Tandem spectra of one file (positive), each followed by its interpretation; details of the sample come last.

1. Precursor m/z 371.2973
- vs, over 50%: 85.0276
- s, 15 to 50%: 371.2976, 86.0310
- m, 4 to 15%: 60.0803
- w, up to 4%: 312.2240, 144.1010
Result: Likely the lipid CAR 14:1 (C21H40NO4, [M]+). What was isolated is the M+1 isotope of that ion. Confidence 0.83. RT 12.4 min.

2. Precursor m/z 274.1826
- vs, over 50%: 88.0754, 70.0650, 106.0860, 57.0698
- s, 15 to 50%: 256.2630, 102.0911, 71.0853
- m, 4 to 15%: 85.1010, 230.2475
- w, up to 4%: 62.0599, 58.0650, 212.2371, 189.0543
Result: Tentative formulas, best first: C14H28NO2S+ (80% of fragment height). The first would be C14H27NO2S as [M+H]+. Under C14H28NO2S+: main product ions: 106.0860 C4H12NO2+, 102.0911 C5H12NO+, 88.0754 C4H10NO+, 85.1010 C6H13+, 71.0853 C5H11+, 70.0650 C4H8N+, 57.0698 C4H9+. RT 12.4 min.

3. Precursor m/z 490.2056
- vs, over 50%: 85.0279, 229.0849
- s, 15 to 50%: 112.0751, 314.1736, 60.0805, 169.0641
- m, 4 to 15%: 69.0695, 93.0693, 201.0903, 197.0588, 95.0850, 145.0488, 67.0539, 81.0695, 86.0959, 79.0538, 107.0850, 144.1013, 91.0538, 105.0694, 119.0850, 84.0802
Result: Tentative formulas, best first: C25H32NO9+ (100% of fragment height). Under C25H32NO9+: peaks explained: 314.1736 C19H24NO3+, 229.0849 C14H13O3+, 201.0903 C13H13O2+, 197.0588 C13H9O2+, 169.0641 C12H9O+, 145.0488 C6H9O4+, 119.0850 C9H11+, 107.0850 C8H11+, 105.0694 C8H9+, 95.0850 C7H11+, 93.0693 C7H9+, 91.0538 C7H7+, 85.0279 C4H5O2+, 81.0695 C6H9+, 79.0538 C6H7+, 69.0695 C5H9+, 67.0539 C5H7+. Losses from the precursor: C6H8O6 to 314.1736. RT 12.4 min.

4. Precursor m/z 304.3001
- vs, over 50%: 91.0532, 304.2998
- s, 15 to 50%: 212.2354, 58.0645, 61.0100, 69.0691, 57.0693, 191.1775
- m, 4 to 15%: 83.0846, 95.0845, 135.1154, 81.0689, 287.2016, 97.1001, 71.0847, 209.1884, 55.0537, 109.1000, 121.1001, 67.0535, 93.0689, 86.0955
Result: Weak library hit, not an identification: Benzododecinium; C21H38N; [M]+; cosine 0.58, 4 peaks. Low-mass fragments fit 135.1154 C10H15+, 121.1001 C9H13+, 109.1000 C8H13+, 97.1001 C7H13+, 95.0845 C7H11+, 93.0689 C7H9+, 91.0532 C7H7+, 86.0955 C5H12N+, 83.0846 C6H11+, 81.0689 C6H9+, 71.0847 C5H11+, 69.0691 C5H9+, 67.0535 C5H7+, 58.0645 C3H8N+, 57.0693 C4H9+, 55.0537 C4H7+. Often a marker: 91.0532 (benzyl or tropylium); isomers are possible. RT 12.4 min.

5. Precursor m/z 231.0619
- vs, over 50%: 57.0694 [C4H9+], 62.0594
- s, 15 to 50%: 118.9238, 143.0844, 185.0948, 129.0690 [C10H9+], 71.0850, 105.0692 [C8H9+], 55.0538 [C4H7+], 58.0647, 55.0173 [C3H3O+], 213.2395, 91.0536 [C7H7+], 69.0693 [C5H9+], 157.1004, 95.0849 [C7H11+], 58.0728, 175.0745, 81.0694 [C6H9+], 145.1001, 93.0692 [C7H9+], 161.1073
Result: Tentative composition C11H12NaO4+. Confidence 0.76. RT 12.4 min.

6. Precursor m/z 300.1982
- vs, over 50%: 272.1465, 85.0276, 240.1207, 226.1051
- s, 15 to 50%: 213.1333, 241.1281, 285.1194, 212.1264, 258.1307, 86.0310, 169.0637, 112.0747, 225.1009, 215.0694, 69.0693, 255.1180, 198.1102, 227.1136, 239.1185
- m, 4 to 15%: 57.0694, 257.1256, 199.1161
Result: Composition C16H30NO2S+; not identified further. This scan alone may not settle the call. RT 12.4 min.

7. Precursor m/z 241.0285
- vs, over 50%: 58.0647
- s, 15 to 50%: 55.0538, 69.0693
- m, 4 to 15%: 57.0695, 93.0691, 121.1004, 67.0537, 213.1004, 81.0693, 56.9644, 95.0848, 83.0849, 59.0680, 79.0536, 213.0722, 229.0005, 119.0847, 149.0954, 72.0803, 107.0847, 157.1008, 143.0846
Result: Composition C12H10NaO2S+; not identified further. Another ion of the same compound would help confirm this. RT 12.4 min.

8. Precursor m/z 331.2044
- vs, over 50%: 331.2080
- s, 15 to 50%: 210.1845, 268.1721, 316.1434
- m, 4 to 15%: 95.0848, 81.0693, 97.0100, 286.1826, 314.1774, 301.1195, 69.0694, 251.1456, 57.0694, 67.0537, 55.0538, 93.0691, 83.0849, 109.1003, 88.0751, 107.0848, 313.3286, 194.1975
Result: Losses from the precursor: NH3 to 314.1774, CH3NO to 286.1826. Low-mass fragments fit 109.1003 C8H13+, 107.0848 C8H11+, 95.0848 C7H11+, 93.0691 C7H9+, 88.0751 C4H10NO+, 83.0849 C6H11+, 81.0693 C6H9+, 69.0694 C5H9+, 67.0537 C5H7+, 57.0694 C4H9+, 55.0538 C4H7+. RT 12.4 min.

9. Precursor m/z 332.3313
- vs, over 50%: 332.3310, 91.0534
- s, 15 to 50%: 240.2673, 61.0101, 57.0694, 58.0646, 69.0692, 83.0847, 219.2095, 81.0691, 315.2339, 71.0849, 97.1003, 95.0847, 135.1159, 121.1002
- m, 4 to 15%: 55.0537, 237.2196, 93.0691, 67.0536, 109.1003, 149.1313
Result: Low-mass fragments fit 149.1313 C11H17+, 135.1159 C10H15+, 121.1002 C9H13+, 109.1003 C8H13+, 97.1003 C7H13+, 95.0847 C7H11+, 93.0691 C7H9+, 91.0534 C7H7+, 83.0847 C6H11+, 81.0691 C6H9+, 71.0849 C5H11+, 69.0692 C5H9+, 67.0536 C5H7+, 58.0646 C3H8N+, 57.0694 C4H9+, 55.0537 C4H7+. Often a marker: 91.0534 (benzyl or tropylium); isomers are possible. RT 12.4 min.

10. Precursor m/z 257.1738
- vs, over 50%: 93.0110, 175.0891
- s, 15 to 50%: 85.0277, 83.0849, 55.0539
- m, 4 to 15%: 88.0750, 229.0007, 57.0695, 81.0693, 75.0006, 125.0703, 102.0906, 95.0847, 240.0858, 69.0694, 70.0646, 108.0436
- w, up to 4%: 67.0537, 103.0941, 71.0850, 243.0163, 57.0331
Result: Low-mass fragments fit 85.0277 C4H5O2+, 83.0849 C6H11+, 81.0693 C6H9+, 57.0695 C4H9+, 55.0539 C4H7+. RT 12.4 min.

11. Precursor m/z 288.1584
- vs, over 50%: 88.0751 [C4H10NO+]
- s, 15 to 50%: 106.0856 [C4H12NO2+], 227.1996, 70.0647 [C4H8N+], 57.0695 [C4H9+]
- m, 4 to 15%: 71.0850 [C5H11+], 203.0693 [C12H11O3+ (loss of C5H11N)], 270.2780, 228.2313, 85.1006 [C6H13+]
- w, up to 4%: 116.0699, 137.0590, 260.0284, 102.0907, 288.1553 [C17H22NO3+ precursor], 95.0849, 81.0694
Result: Tentatively Feruperin, COc1cc(C=CC=CC(=O)N2CCCCC2)ccc1O (C17H21NO3, [M+H]+). Confidence 0.54. RT 12.4 min.
Possible structures for C17H21NO3 [M+H]+ (probability): 0.54 Feruperin, COc1cc(C=CC=CC(=O)N2CCCCC2)ccc1O; 0.04 COc1cc(C=CC=CC(=O)NCC=C(C)C)ccc1O; 0.42 none of these

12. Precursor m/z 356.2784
- vs, over 50%: 85.0277 [C4H5O2+]
- s, 15 to 50%: 86.0311
- m, 4 to 15%: 60.0803 [C3H10N+], 73.0462, 91.0566, 97.1004 [C7H13+], 298.2082, 55.0538 [C4H7+], 69.0693 [C5H9+]
- w, up to 4%: 287.0063, 220.1767, 202.0826, 107.0514, 83.0849, 69.0441, 95.0848, 144.1011, 81.0693, 84.0800, 57.0694, 61.0837, 98.1039
Result: Tentatively the lipid CAR 13:1 (C20H37NO4, [M+H]+). Confidence 0.52. RT 12.4 min.

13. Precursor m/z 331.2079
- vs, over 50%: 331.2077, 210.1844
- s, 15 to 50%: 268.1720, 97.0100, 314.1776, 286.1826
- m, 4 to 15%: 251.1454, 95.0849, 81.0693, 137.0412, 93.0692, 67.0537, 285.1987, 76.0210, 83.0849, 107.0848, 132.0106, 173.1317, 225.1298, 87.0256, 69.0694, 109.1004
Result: Composition C15H32NaO6+; not identified further. Another ion of the same compound would help confirm this. RT 12.4 min.

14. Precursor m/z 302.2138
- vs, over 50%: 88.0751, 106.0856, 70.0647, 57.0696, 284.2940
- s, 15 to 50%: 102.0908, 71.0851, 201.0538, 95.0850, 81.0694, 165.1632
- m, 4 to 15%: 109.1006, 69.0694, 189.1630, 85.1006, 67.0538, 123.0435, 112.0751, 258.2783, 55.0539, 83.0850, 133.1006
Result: Tentative formulas, best first: C16H32NO2S+ (85% of fragment height). Low-mass fragments fit 165.1632 C12H21+, 112.0751 C6H10NO+, 109.1006 C8H13+, 106.0856 C4H12NO2+, 102.0908 C5H12NO+, 95.0850 C7H11+, 88.0751 C4H10NO+, 85.1006 C6H13+, 83.0850 C6H11+, 81.0694 C6H9+, 71.0851 C5H11+, 70.0647 C4H8N+, 69.0694 C5H9+, 67.0538 C5H7+, 57.0696 C4H9+, 55.0539 C4H7+. Often a marker: 70.0647 (proline immonium); isomers are possible. RT 12.4 min.

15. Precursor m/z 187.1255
- vs, over 50%: 88.0209 [C3H6NS+ (loss of C6H13N)]
- s, 15 to 50%: 83.0849 [C6H11+], 55.0538 [C4H7+]
- m, 4 to 15%: 187.1252 [C9H19N2S+ precursor]
- w, up to 4%: 131.0847, 145.1005, 105.0473, 59.9898, 91.0535, 117.0691
Result: Likely 3-cyclohexyl-1,1-dimethylthiourea, CN(C)C(=S)NC1CCCCC1 (C9H18N2S, [M+H]+). Confidence 0.76. RT 12.4 min.
Possible structures for C9H18N2S [M+H]+ (probability): 0.76 3-cyclohexyl-1,1-dimethylthiourea, CN(C)C(=S)NC1CCCCC1; 0.24 none of these

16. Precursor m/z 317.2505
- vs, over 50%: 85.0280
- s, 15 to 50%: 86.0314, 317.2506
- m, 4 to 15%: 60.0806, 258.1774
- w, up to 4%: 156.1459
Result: Composition C17H34NO4+; not identified further. Likely class: Fatty Acyls. What was isolated is the M+1 isotope of that ion. Confidence 0.98. RT 12.4 min.

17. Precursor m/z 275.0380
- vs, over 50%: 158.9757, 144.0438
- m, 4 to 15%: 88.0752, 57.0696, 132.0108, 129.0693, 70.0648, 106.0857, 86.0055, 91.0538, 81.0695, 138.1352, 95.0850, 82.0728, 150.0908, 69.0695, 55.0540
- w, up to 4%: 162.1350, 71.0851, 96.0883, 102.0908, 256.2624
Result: Low-mass fragments fit 129.0693 C10H9+, 91.0538 C7H7+, 70.0648 C4H8N+, 57.0696 C4H9+. RT 12.4 min.

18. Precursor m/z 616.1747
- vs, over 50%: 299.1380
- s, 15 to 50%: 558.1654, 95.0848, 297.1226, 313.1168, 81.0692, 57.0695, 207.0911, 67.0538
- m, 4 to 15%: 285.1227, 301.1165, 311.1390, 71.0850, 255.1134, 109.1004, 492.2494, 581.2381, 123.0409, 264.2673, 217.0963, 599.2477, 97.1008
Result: Low-mass fragments fit 109.1004 C8H13+, 97.1008 C7H13+, 95.0848 C7H11+, 81.0692 C6H9+, 71.0850 C5H11+, 67.0538 C5H7+, 57.0695 C4H9+. RT 12.4 min.

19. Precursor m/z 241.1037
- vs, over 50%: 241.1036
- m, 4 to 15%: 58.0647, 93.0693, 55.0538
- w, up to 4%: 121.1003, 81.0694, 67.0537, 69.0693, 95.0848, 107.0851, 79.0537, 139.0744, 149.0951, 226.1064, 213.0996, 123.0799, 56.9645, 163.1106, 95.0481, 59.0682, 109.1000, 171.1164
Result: Low-mass fragments fit 109.1000 C8H13+, 95.0848 C7H11+, 81.0694 C6H9+, 79.0537 C6H7+, 69.0693 C5H9+, 67.0537 C5H7+, 58.0647 C3H8N+, 55.0538 C4H7+. RT 12.4 min.

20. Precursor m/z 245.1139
- vs, over 50%: 245.1135 [C13H18NaO3+ precursor]
- m, 4 to 15%: 93.0689 [C7H9+], 55.0537 [C4H7+], 105.0689 [C8H9+], 91.0533 [C7H7+], 119.0845 [C9H11+], 81.0690 [C6H9+], 143.0845 [C11H11+], 69.0692 [C5H9+], 107.0844 [C8H11+], 95.0845 [C7H11+], 79.0535 [C6H7+], 133.1003 [C10H13+], 67.0536 [C5H7+], 157.1002 [C12H13+ (loss of CH5NaO3)], 171.0129, 185.1309, 121.1001 [C9H13+], 145.0998 [C11H13+], 147.1155 [C11H15+ (loss of C2H3NaO3)], 83.0848 [C6H11+], 175.0796
Result: C13H18NaO3+; most likely C13H18O3 as [M+Na]+. No structure assigned. Confidence 0.83. RT 12.4 min.
Possible structures for C13H18O3 [M+Na]+ (probability): 0.11 2-Hydroxyibuprofen, CC(C(=O)O)c1ccc(CC(C)(C)O)cc1; 0.05 CC(C)=CC1(C)C2OC(=O)C1(C)C(=O)C2C; 0.04 Annuionone B, CC(=O)C=CC1C2(C)COC1(C)CC(=O)C2; 0.80 none of these

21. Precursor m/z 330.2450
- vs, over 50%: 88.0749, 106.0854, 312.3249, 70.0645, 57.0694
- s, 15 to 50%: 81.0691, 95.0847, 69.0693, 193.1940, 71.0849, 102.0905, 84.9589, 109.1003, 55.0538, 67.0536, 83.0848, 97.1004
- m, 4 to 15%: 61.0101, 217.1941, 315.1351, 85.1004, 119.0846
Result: Low-mass fragments fit 119.0846 C9H11+, 109.1003 C8H13+, 106.0854 C4H12NO2+, 102.0905 C5H12NO+, 97.1004 C7H13+, 95.0847 C7H11+, 88.0749 C4H10NO+, 85.1004 C6H13+, 83.0848 C6H11+, 81.0691 C6H9+, 71.0849 C5H11+, 70.0645 C4H8N+, 69.0693 C5H9+, 67.0536 C5H7+, 57.0694 C4H9+, 55.0538 C4H7+. Often a marker: 70.0645 (proline immonium); isomers are possible. RT 12.4 min.

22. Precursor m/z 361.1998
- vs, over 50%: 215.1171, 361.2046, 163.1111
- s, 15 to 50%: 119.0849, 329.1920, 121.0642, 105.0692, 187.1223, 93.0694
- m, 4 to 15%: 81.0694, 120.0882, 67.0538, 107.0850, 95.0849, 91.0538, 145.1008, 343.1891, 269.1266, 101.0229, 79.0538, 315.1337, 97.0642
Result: Low-mass fragments fit 163.1111 C11H15O+, 145.1008 C11H13+, 121.0642 C8H9O+, 119.0849 C9H11+, 107.0850 C8H11+, 105.0692 C8H9+, 101.0229 C4H5O3+, 97.0642 C6H9O+, 95.0849 C7H11+, 93.0694 C7H9+, 91.0538 C7H7+, 81.0694 C6H9+, 79.0538 C6H7+, 67.0538 C5H7+. RT 12.4 min.

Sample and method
Organism: Homo sapiens
Mass spectrometer: Orbitrap Fusion Lumos
Extract: cold ethanol protein precipitation
Material: plasma (NIST RM 8231 suite)
Group: suite 1 material C
Method: C18 HSS T3, positive mode
Project: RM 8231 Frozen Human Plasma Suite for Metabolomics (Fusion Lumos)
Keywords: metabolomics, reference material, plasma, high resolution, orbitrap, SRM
